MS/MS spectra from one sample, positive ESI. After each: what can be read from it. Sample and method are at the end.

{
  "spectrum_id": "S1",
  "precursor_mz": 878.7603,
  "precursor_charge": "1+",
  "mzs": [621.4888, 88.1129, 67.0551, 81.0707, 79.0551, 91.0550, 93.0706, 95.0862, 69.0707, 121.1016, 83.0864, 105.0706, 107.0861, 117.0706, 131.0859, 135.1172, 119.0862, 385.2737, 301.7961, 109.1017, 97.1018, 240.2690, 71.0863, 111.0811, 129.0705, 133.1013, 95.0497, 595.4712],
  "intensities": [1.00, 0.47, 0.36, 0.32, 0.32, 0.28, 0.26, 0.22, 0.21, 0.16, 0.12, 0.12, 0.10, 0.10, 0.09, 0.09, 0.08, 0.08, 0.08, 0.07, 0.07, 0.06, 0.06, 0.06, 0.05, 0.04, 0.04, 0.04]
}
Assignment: Composition C57H100NO5+; not identified further. (p = 0.96) The spectrum may be mixed. Observed at 623 s. CE 40.
Assigned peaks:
- 135.1172 C10H15+
- 133.1013 C10H13+
- 131.0859 C10H11+
- 129.0705 C10H9+
- 121.1016 C9H13+
- 119.0862 C9H11+
- 117.0706 C9H9+
- 111.0811 C7H11O+
- 109.1017 C8H13+
- 107.0861 C8H11+
- 105.0706 C8H9+
- 97.1018 C7H13+
- 95.0862 C7H11+
- 95.0497 C6H7O+
- 93.0706 C7H9+
- 91.0550 C7H7+
- 83.0864 C6H11+
- 81.0707 C6H9+
- 79.0551 C6H7+
- 71.0863 C5H11+
- 69.0707 C5H9+
- 67.0551 C5H7+

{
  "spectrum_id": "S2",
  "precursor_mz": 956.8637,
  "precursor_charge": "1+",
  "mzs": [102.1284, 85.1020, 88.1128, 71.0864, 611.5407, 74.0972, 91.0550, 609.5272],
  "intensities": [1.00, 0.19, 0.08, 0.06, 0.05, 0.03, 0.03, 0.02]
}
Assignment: Best ion formula, uncertain: C61H114NO6+. (p = 0.88). Observed at 624 s. CE 40.
Assigned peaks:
- 85.1020 C6H13+
- 71.0864 C5H11+

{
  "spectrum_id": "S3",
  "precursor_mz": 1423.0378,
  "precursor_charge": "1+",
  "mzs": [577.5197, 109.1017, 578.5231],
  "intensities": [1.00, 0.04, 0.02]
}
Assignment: Composition C77H150NO17P2+; not identified further. Much of the strong signal is not assigned to this ion. Observed at 620 s. CE 40.

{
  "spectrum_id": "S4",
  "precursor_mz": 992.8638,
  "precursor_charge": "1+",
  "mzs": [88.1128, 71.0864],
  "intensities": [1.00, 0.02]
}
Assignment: Best ion formula, uncertain: C64H114NO6+. (p = 0.74). Observed at 621 s. CE 40.

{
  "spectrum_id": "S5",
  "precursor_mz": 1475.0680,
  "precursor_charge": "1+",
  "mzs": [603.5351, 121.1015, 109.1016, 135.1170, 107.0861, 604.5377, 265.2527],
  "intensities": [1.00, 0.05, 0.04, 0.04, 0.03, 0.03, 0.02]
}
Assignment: Composition C81H154NO17P2+; not identified further. Much of the strong signal is not assigned to this ion. Observed at 621 s. CE 40.

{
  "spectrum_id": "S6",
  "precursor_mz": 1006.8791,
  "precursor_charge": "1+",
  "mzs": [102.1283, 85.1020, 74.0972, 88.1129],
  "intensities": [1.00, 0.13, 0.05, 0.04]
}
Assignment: Best ion formula, uncertain: C65H116NO6+. (p = 0.79). Observed at 621 s. CE 40.
Assigned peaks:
- 85.1020 C6H13+

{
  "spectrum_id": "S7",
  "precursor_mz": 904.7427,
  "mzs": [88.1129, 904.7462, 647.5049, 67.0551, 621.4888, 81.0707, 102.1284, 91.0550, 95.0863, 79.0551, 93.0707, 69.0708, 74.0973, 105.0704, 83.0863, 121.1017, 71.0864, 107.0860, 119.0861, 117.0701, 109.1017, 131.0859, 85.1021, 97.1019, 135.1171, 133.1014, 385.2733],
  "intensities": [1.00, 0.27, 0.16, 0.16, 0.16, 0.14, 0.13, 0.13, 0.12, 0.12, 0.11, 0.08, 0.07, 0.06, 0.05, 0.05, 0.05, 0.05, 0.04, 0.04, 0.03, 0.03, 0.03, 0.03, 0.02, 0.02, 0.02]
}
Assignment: Best ion formula, uncertain: C57H100NaO6+. What was isolated is the M+1 isotope of that ion. The spectrum may be mixed. Observed at 624 s. CE 40.

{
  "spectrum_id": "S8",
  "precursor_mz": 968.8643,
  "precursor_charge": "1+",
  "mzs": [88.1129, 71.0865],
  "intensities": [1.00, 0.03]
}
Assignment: Best ion formula, uncertain: C62H114NO6+. Class: Glycerolipids. (p = 0.82). Observed at 626 s. CE 40.

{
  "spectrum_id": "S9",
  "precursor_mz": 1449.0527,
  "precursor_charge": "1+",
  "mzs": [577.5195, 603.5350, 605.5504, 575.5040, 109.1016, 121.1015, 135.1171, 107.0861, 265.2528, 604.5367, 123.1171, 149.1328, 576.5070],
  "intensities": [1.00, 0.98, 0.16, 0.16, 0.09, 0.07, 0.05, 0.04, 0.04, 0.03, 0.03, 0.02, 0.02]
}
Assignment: Composition C79H152NO17P2+; not identified further. Much of the strong signal is not assigned to this ion. Observed at 621 s. CE 40.

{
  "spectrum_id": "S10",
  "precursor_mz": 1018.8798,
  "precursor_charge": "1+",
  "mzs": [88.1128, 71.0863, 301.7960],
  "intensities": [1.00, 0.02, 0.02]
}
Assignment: Best ion formula, uncertain: C66H116NO6+. Class: Glycerolipids. (p = 0.80). Observed at 622 s. CE 40.

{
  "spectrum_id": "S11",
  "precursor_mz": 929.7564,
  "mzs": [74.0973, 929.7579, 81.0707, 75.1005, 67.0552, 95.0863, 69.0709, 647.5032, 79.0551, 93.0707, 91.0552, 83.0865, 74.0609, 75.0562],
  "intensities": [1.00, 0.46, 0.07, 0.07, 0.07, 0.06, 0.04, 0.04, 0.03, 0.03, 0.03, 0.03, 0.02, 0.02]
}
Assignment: Best ion formula, uncertain: C59H102NaO6+. Much of the strong signal is not assigned to this ion. Observed at 625 s. CE 40.

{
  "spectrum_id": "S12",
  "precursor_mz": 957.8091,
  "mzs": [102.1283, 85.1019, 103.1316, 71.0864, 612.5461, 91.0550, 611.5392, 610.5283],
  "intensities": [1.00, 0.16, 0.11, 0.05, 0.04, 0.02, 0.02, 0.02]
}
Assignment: Low-mass fragments fit 102.1283 C6H16N+, 85.1019 C6H13+, 71.0864 C5H11+. The spectrum may be mixed. Observed at 621 s. CE 40.

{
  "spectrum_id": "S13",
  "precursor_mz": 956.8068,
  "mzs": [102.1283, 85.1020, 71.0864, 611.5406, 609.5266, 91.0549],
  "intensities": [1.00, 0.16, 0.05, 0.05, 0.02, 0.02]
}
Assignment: Best ion formula, uncertain: C63H106NO5+. (p = 0.69) The spectrum may be mixed. Observed at 620 s. CE 40.
Assigned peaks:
- 85.1020 C6H13+
- 71.0864 C5H11+

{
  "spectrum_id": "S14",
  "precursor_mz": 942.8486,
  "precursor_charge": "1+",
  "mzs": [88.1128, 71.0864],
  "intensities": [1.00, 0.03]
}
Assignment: Best ion formula, uncertain: C60H112NO6+. (p = 0.83). Observed at 623 s. CE 40.

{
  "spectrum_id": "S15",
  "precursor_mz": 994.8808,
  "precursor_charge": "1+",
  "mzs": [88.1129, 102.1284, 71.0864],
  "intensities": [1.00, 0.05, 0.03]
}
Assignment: Best ion formula, uncertain: C64H116NO6+. (p = 0.74). Observed at 626 s. CE 40.

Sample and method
Sample origin: Homo sapiens
Instrument: Thermo Q Exactive HF hybrid Orbitrap
Material: A549 cells
Time: 4 days
Treatment: mock infection (DMEM only)
Strain: A549
Title: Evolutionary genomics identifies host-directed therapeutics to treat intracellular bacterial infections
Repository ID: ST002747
